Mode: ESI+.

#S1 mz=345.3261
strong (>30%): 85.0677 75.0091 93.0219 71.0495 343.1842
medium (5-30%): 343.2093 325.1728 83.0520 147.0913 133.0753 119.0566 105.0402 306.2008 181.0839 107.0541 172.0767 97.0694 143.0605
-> By mass alone: 143.0605 C9H7N2+, 71.0495 C4H7O+. Formula: undetermined. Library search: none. tR 7.4 min.

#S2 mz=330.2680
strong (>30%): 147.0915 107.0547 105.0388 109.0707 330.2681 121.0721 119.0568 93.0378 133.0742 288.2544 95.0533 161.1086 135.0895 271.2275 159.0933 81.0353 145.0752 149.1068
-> Formula: undetermined. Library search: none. tR 7.6 min.

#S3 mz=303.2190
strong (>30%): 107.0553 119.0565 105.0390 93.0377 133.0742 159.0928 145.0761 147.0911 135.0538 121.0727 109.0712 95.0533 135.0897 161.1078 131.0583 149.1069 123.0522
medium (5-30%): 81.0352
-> By mass alone: 161.1078 C10H13N2+, 149.1069 C9H13N2+, 145.0761 C9H9N2+. Formula: undetermined. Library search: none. tR 7.6 min.

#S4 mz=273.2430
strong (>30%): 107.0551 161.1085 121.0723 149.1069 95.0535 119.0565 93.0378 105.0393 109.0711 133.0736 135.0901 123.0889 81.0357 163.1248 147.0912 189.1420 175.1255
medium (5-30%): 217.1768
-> Formula: undetermined. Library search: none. tR 7.4 min.

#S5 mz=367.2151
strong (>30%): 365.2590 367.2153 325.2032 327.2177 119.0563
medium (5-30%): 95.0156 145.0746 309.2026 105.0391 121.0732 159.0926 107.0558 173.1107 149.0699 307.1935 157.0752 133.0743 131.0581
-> Mass differences fit C2H2O to 325.2032, C2H4O2 to 307.1935. Formula: undetermined. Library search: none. tR 6.8 min.

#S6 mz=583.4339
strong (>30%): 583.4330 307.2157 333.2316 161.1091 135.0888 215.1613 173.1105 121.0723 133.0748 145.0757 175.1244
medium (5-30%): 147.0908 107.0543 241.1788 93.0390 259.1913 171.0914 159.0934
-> By mass alone: 171.0914 C11H11N2+, 145.0757 C9H9N2+. Formula: undetermined. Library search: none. tR 7.7 min.

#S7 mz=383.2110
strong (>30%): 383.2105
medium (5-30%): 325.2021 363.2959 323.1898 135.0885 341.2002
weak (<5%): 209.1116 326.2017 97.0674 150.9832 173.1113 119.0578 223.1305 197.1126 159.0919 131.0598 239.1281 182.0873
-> Mass differences fit C2H2O to 341.2002, C2H4O2 to 323.1898. By mass alone: 131.0598 C8H7N2+. Formula: undetermined. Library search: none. tR 7.1 min.

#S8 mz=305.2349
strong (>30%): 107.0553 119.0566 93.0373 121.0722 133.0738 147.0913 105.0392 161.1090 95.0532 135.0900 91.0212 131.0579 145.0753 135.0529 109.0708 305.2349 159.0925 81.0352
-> Formula: undetermined. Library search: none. tR 7.2 min.

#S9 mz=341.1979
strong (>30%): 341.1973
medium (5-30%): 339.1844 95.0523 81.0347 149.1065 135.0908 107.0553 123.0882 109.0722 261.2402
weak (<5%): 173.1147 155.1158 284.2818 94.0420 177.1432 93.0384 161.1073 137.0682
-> Mass differences fit SO3 to 261.2402. By mass alone: 161.1073 C10H13N2+. Formula: undetermined. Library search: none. tR 7.8 min.

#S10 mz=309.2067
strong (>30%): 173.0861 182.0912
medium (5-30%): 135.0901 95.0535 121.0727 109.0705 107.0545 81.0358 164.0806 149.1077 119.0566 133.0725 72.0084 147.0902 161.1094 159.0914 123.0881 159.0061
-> By mass alone: 149.1077 C9H13N2+, 72.0084 C2H2NO2+. Formula: undetermined. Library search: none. tR 7.5 min.

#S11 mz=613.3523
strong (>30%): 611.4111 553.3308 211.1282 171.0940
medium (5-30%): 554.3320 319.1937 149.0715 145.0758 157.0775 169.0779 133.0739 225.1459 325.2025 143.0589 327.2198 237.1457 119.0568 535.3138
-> Mass differences fit C2H4O2 to 553.3308. By mass alone: 145.0758 C9H9N2+. Formula: undetermined. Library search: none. tR 7.3 min.

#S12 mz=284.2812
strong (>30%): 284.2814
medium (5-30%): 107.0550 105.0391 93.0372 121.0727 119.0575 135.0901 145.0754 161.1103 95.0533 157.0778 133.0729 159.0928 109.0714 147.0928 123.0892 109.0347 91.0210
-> Formula: undetermined. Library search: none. tR 7.8 min.

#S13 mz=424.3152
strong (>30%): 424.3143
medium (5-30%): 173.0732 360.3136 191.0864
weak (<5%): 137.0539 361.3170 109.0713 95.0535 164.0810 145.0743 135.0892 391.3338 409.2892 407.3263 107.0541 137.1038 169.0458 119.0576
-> Formula: undetermined. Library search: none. tR 7.9 min.

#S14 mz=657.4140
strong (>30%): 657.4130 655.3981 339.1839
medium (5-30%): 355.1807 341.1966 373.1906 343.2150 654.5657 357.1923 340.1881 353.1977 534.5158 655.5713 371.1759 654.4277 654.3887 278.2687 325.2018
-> Formula: undetermined. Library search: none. tR 7.9 min.

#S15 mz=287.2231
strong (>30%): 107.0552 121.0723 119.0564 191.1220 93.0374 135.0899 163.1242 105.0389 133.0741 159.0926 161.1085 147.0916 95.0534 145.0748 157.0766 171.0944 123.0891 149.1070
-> By mass alone: 157.0766 C10H9N2+, 149.1070 C9H13N2+. Formula: undetermined. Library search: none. tR 7.3 min.

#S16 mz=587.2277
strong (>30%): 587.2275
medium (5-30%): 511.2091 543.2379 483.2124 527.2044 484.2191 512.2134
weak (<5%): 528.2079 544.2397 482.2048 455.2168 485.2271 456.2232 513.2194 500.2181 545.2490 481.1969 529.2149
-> Mass differences fit CO2 to 543.2379, C2H4O2 to 527.2044. Ranked ion formulas (unconfirmed): C26H39N2O11S+, score 0.30. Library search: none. tR 7.6 min.

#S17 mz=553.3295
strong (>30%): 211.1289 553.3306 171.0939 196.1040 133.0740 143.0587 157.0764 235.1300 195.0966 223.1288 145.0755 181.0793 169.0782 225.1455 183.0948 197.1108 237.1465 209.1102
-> By mass alone: 157.0764 C10H9N2+, 145.0755 C9H9N2+. Formula: undetermined. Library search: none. tR 6.9 min.

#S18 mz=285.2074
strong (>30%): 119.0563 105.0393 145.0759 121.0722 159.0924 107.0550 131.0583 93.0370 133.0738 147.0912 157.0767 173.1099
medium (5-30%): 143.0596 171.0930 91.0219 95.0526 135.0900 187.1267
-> By mass alone: 145.0759 C9H9N2+. Formula: undetermined. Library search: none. tR 6.9 min.

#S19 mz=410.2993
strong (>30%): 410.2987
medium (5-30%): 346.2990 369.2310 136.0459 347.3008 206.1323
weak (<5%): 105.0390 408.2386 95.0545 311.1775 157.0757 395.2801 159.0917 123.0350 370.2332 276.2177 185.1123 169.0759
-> By mass alone: 157.0757 C10H9N2+. Formula: undetermined. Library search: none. tR 7.0 min.

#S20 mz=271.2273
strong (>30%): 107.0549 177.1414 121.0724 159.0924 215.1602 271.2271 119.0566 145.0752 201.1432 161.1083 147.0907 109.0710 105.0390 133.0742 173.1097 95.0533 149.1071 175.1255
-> Formula: undetermined. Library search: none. tR 7.5 min.

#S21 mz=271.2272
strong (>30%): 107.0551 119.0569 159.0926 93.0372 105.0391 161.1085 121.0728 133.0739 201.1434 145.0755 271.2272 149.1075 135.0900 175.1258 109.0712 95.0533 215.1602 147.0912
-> Formula: undetermined. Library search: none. tR 6.8 min.

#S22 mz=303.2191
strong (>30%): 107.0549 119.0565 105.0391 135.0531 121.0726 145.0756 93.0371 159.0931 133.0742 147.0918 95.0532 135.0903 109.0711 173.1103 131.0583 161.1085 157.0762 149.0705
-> By mass alone: 157.0762 C10H9N2+, 145.0756 C9H9N2+. Formula: undetermined. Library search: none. tR 6.9 min.

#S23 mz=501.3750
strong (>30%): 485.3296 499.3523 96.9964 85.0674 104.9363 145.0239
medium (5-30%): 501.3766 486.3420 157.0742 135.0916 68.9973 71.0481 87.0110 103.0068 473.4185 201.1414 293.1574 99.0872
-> By mass alone: 135.0916 C8H11N2+. Formula: undetermined. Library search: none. tR 8.0 min.

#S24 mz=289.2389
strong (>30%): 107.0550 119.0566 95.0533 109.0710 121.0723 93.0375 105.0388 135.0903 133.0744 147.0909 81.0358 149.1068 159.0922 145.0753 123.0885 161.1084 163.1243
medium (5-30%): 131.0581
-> By mass alone: 149.1068 C9H13N2+. Formula: undetermined. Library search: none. tR 7.6 min.

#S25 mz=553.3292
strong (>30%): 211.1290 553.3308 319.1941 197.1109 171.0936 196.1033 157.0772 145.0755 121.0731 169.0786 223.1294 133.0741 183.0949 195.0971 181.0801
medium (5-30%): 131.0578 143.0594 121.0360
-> By mass alone: 145.0755 C9H9N2+. Formula: undetermined. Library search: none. tR 7.2 min.

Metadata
Organism: Sarcophyton glaucum
Mass spectrometer: maXis
Preparation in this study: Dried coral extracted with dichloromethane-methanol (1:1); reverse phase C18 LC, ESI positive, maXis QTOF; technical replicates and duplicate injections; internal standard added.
Sample: method: C18 reverse phase, ESI positive, maXis; material: soft coral crude extract; latitude and longitude as deposited: 7.27 N, 134.53 E; extract: dichloromethane-methanol (1:1); setting: Short Drop-Off; strain: S. glaucum clade F
Study: Sarcophyton coral samples from Palau
Keywords: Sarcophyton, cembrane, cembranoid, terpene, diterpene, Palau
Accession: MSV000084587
